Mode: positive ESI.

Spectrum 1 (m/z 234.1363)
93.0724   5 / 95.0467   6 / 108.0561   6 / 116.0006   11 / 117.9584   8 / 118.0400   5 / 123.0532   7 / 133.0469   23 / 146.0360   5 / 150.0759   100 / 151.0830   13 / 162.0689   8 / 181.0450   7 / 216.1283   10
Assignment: Tentative formulas, best first: C10H20NO5+, score 0.58. Top candidate: [M+H]+ of C10H19NO5. Elutes at 85 s.

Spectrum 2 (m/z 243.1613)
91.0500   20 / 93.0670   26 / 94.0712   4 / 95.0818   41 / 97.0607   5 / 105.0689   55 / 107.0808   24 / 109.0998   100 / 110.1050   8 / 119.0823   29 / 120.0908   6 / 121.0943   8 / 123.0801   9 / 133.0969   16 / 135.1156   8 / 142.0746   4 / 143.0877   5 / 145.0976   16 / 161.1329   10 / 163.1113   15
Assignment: Tentative composition C13H23O4+. Confidence 0.54. Elutes at 93 s.
Annotated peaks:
- 163.1113 = C11H15O+ loss of C2H8O3
- 161.1329 = C12H17+ loss of CH6O4
- 135.1156 = C10H15+
- 123.0801 = C8H11O+
- 109.0998 = C8H13+
- 105.0689 = C8H9+

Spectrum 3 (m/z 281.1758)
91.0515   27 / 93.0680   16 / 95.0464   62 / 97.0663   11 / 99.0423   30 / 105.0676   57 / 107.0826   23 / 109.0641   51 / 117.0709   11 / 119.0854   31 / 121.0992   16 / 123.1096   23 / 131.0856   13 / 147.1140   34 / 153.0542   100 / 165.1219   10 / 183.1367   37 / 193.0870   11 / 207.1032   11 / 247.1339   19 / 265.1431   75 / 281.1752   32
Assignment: C16H25O4+; most likely C16H24O4 as [M+H]+. No structure assigned. Confidence 0.72. Elutes at 156 s.
Annotated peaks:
- 281.1752 = C16H25O4+ (precursor)
- 265.1431 = C15H21O4+ loss of CH4
- 247.1339 = C15H19O3+ loss of CH6O
- 207.1032 = C12H15O3+ loss of C4H10O
- 193.0870 = C11H13O3+ loss of C5H12O
- 183.1367 = C11H19O2+ loss of C5H6O2
- 153.0542 = C8H9O3+
- 131.0856 = C10H11+
- 119.0854 = C9H11+
- 117.0709 = C9H9+
- 109.0641 = C7H9O+
- 99.0423 = C5H7O2+
- 97.0663 = C6H9O+
- 93.0680 = C7H9+

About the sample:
Organism: Streptomyces sp. QL37
Acquired on: microTOF LC
Preparation in this study: Culture extracts diluted 1:10 and analysed by microTOF LC-MS; media controls diluted 1:10 or 1:100.
Sample: medium: minimal medium (MM); genotype: empty vector pSET152
Data set: Streptomyces species QL37 standards
Repository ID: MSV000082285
